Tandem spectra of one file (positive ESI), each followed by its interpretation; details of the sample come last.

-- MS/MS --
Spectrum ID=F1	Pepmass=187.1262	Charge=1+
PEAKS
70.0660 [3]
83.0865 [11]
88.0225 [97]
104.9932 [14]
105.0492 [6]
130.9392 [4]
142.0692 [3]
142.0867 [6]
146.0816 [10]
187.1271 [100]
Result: Small ions: 83.0865 C6H11+. No formula scored well. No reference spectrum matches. Eluted at 9.5 min.

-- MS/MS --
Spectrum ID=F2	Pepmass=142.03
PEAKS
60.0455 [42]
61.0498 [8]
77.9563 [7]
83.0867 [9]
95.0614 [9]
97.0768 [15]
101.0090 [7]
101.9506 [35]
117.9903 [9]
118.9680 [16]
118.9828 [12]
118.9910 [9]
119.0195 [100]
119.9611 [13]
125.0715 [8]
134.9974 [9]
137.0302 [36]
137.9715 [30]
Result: Small ions: 95.0614 C5H7N2+. No formula scored well. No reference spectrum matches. Eluted at 9.3 min.

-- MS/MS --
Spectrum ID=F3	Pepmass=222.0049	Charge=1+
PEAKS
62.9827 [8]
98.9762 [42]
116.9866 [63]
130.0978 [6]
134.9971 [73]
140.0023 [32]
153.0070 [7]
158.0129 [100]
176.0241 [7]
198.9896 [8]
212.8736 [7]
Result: Probably not a sample metabolite as such: calcium adduct ion, CaC6H9NO4Na+. Estimated probability 0.94. Eluted at 9.0 min.

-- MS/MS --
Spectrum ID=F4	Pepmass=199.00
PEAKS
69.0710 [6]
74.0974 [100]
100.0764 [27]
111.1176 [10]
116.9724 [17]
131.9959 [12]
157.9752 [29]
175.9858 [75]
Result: Reads as metal adduct ion. Estimated probability 0.70. Eluted at 9.3 min.

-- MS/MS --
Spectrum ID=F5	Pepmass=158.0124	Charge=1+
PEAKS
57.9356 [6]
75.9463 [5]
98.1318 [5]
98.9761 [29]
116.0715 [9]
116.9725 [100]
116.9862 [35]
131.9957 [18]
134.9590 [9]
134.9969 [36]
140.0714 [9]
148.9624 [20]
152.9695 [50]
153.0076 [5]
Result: Reads as inorganic or metal-containing ion. Estimated probability 0.80. Eluted at 9.4 min.

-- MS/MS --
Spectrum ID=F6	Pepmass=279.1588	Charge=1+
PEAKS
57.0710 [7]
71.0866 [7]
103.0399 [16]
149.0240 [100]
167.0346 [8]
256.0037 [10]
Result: Small ions: 103.0399 C4H7O3+. No formula scored well. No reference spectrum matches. Eluted at 9.7 min.

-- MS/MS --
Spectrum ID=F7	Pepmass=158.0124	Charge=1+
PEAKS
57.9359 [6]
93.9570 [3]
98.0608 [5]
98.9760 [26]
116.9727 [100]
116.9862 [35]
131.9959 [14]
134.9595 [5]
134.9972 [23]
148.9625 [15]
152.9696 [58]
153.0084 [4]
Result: Reads as inorganic or metal-containing ion. Estimated probability 0.80. Eluted at 9.1 min.

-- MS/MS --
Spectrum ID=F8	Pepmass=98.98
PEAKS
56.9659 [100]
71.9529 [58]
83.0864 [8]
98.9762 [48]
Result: Reads as inorganic or metal-containing ion. Estimated probability 0.80. Eluted at 9.3 min.

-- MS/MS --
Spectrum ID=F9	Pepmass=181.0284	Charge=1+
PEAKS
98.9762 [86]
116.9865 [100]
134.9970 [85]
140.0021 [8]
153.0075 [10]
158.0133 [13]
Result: Probably not a sample metabolite as such: calcium adduct ion, CaC6H9N2O2+. Estimated probability 0.89. Eluted at 9.2 min.

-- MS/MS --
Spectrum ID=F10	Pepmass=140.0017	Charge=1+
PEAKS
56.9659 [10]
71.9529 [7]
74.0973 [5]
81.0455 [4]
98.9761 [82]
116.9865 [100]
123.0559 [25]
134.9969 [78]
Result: Reads as inorganic or metal-containing ion. Estimated probability 0.80. Eluted at 9.6 min.

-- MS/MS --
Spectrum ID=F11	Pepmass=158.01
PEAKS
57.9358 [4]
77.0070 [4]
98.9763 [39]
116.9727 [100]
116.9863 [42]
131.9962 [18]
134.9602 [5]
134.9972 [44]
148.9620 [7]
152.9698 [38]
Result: Reads as inorganic or metal-containing ion. Estimated probability 0.80. Eluted at 9.6 min.

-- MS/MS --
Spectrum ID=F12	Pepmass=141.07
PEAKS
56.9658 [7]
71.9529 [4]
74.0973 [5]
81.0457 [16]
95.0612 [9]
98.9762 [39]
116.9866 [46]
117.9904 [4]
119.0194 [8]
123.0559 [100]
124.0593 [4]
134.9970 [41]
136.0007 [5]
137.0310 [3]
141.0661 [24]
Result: No formula scored well. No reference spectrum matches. Eluted at 9.6 min.

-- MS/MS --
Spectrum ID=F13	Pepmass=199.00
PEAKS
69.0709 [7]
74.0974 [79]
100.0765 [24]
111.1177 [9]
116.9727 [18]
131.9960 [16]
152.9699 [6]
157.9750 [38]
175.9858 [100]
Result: Reads as metal adduct ion. Estimated probability 0.70. Eluted at 9.0 min.

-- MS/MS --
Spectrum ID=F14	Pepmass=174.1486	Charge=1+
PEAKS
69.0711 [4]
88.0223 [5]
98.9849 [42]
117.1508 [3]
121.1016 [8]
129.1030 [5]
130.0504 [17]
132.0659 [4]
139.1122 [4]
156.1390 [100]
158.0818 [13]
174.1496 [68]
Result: Small ions: 156.1390 C9H18NO+. No formula scored well. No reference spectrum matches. Eluted at 9.4 min.

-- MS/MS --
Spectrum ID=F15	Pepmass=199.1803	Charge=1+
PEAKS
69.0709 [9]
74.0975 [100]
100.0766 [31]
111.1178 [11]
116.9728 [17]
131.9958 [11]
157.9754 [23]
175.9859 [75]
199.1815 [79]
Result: Small ions: 111.1178 C8H15+, 100.0766 C5H10NO+. No formula scored well. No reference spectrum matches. Eluted at 9.4 min.

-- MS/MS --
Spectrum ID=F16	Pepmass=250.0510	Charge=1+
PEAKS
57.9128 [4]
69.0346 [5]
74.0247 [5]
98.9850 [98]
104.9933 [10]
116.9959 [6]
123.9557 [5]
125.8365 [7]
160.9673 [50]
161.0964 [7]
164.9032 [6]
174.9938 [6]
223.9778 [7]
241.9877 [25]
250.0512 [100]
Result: Reads as inorganic or metal-containing ion. Estimated probability 0.80. Eluted at 9.2 min.

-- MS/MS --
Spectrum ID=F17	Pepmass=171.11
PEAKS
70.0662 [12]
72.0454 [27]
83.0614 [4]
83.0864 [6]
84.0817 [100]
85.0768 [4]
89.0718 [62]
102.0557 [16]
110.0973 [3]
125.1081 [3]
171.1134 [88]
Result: Small ions: 89.0718 C3H9N2O+. No formula scored well. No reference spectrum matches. Eluted at 9.6 min.

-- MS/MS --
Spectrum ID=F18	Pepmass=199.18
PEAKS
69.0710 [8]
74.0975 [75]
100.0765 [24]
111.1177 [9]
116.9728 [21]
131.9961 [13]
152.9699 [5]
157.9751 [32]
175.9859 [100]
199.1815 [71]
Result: Small ions: 111.1177 C8H15+, 100.0765 C5H10NO+. No formula scored well. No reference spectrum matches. Eluted at 9.0 min.

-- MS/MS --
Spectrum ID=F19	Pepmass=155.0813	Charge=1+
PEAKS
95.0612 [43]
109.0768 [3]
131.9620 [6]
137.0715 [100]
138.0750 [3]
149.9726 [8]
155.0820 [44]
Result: Small ions: 137.0715 C7H9N2O+, 95.0612 C5H7N2+. No formula scored well. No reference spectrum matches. Eluted at 9.4 min.

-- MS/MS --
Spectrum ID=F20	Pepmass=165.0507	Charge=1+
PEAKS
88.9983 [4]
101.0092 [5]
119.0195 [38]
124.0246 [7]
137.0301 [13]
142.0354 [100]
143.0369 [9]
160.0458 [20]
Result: Probably not a sample metabolite as such: magnesium adduct ion, MgC6H9N2O2+. Estimated probability 0.94. Eluted at 9.6 min.

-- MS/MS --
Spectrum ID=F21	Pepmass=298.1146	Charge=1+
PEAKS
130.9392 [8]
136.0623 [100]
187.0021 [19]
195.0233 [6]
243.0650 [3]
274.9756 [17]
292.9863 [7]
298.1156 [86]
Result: Small ions: 136.0623 C5H6N5+. No formula scored well. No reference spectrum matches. Eluted at 9.3 min.

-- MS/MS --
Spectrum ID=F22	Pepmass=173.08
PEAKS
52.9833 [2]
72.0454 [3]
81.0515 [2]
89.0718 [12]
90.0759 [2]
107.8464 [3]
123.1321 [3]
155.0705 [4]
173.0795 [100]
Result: No formula scored well. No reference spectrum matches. Eluted at 9.2 min.

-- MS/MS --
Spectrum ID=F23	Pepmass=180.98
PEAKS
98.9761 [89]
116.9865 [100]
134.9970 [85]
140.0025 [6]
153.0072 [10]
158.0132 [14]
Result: Probably not a sample metabolite as such: calcium adduct ion, CaC4H3N3O3+. Estimated probability 0.65. Eluted at 8.9 min.

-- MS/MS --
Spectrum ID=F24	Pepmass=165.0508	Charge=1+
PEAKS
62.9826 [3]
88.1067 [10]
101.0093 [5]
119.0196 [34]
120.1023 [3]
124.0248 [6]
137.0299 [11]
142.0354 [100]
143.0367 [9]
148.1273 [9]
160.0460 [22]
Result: Probably not a sample metabolite as such: magnesium adduct ion, MgC6H9N2O2+. A better scan would help confirm this. Estimated probability 0.92. Eluted at 8.9 min.

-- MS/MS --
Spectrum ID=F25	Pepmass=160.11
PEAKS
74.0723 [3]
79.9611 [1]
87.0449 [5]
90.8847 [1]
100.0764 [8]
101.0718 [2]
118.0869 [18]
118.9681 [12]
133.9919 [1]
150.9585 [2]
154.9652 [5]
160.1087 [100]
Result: Small ions: 118.0869 C5H12NO2+, 101.0718 C4H9N2O+, 100.0764 C5H10NO+, 87.0449 C4H7O2+. No formula scored well. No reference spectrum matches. Eluted at 9.7 min.

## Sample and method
Organism or sample type: Pseudomonas_sp
MS platform: Q Exactive
Preparation in this study: Spent medium analysed by LC-MS/MS on a Q Exactive in positive mode.
Treatment: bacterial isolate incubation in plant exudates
Material: spent medium
Method: Q Exactive, positive mode, LC-MS/MS
Strain: URHB0015
Study: Avena isolates exudates uptake
Accession: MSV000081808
